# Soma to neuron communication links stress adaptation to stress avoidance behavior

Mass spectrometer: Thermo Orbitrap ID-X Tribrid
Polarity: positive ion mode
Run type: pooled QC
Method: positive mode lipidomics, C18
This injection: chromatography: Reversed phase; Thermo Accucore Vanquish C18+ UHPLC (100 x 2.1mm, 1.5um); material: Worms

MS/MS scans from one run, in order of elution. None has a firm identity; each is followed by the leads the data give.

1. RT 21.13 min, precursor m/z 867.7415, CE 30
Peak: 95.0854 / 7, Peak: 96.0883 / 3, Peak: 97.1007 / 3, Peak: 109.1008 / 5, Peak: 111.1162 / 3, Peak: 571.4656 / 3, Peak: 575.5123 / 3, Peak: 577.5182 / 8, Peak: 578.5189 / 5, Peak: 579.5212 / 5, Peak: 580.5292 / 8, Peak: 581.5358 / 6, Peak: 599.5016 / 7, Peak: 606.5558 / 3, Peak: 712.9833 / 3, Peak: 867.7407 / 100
Ion formula probably C54H100NaO6+.

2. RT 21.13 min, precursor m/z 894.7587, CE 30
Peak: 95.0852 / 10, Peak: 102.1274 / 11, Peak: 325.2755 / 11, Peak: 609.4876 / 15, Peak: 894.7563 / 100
Ion formula probably C56H102NaO6+. What was isolated is the M+1 isotope of that ion. The spectrum may be mixed.

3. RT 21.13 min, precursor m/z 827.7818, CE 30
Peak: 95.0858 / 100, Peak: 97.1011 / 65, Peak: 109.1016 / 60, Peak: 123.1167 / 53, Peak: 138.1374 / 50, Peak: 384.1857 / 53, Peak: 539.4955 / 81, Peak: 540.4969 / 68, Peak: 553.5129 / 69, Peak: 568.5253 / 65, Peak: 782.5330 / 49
Ion formula probably C50H103N2O6+. This ion alone may not settle the call.

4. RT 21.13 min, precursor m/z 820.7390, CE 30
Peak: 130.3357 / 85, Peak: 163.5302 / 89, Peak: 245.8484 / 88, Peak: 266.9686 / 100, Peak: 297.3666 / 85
Ion formula probably C51H98NO6+. This scan alone may not settle the call. Much of the strong signal is not assigned to this ion.

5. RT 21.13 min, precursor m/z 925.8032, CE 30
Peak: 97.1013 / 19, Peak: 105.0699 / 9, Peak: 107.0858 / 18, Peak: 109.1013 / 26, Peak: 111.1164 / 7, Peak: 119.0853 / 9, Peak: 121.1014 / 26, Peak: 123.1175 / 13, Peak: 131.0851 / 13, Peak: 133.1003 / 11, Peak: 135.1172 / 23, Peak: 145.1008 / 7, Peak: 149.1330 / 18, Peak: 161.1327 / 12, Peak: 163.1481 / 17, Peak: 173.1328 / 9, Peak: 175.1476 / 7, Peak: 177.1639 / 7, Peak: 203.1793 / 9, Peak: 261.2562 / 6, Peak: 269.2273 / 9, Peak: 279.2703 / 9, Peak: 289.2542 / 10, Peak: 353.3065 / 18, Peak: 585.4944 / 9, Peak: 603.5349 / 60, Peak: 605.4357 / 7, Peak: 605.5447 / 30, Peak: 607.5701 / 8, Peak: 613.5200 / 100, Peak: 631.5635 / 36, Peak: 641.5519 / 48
Ion formula probably C59H106NO6+. Class: Glycerolipids. What was isolated is the M+1 isotope of that ion.

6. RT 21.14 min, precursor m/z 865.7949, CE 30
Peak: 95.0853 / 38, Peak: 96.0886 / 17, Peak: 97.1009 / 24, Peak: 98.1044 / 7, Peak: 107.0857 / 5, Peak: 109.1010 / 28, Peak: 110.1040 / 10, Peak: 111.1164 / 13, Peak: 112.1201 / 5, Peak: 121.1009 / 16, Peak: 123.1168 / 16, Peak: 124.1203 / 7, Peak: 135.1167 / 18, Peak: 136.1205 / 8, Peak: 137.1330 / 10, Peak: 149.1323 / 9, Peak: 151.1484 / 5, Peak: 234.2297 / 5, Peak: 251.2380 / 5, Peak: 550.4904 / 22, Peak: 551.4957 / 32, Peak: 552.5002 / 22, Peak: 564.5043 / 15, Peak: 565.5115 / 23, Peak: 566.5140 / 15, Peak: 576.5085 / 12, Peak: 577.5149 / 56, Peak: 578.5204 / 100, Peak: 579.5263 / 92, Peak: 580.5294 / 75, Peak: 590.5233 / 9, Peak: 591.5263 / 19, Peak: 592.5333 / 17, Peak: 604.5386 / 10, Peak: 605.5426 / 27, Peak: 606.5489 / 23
The ion is C53H105N2O6+. This ion alone may not settle the call.

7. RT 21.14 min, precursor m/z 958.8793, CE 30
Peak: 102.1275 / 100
Ion formula probably C61H116NO6+.

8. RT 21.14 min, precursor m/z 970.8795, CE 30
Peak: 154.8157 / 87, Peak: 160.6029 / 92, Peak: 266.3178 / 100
Ion formula probably C62H116NO6+. This scan alone may not settle the call. Much of the strong signal is not assigned to this ion.

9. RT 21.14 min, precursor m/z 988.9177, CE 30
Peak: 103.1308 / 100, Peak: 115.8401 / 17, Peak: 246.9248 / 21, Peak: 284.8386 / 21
Ion formula probably C63H120NO6+. What was isolated is the M+2 isotope of that ion.

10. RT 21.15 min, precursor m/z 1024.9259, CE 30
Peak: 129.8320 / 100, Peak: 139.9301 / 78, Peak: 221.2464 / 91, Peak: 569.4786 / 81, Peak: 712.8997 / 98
Ion formula probably C66H122NO6+. This scan alone may not settle the call. Much of the strong signal is not assigned to this ion.

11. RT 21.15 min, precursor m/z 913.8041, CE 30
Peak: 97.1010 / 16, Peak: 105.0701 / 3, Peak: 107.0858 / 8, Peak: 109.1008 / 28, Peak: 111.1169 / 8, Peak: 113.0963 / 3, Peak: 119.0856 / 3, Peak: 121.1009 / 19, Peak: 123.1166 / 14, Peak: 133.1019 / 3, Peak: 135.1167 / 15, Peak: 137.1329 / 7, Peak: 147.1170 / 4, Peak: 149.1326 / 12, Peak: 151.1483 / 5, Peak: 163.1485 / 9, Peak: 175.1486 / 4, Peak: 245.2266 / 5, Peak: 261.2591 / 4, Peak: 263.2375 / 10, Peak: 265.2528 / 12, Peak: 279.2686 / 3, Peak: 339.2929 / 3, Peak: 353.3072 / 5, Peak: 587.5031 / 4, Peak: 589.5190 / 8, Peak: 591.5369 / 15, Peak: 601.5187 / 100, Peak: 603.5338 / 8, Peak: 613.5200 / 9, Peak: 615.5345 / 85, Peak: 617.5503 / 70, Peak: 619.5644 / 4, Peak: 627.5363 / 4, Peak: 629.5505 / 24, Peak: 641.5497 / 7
Ion formula probably C58H106NO6+.

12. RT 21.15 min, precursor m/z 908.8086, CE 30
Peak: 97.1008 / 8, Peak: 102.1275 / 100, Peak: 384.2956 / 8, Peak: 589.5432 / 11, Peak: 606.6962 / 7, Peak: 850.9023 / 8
Small ions: 102.1275 C6H16N+, 97.1008 C7H13+. The spectrum may be mixed.

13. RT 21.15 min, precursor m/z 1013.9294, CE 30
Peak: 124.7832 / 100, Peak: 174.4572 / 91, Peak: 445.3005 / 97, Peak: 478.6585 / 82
Ion formula probably C65H122NO6+. What was isolated is the M+1 isotope of that ion.

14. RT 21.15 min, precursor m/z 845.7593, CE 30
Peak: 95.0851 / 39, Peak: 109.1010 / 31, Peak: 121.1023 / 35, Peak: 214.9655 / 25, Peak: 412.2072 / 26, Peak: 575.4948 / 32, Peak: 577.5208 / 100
The ion is C54H101O6+.

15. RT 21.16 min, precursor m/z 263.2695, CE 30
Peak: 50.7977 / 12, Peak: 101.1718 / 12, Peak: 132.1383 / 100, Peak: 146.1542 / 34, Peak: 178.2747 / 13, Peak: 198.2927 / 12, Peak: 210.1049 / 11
Ion formula probably C14H35N2O2+. This scan alone may not settle the call.
Peaks: 132.1383 = C7H18NO+ (C7H17NO lost) | 146.1542 = C8H20NO+ (C6H15NO lost)
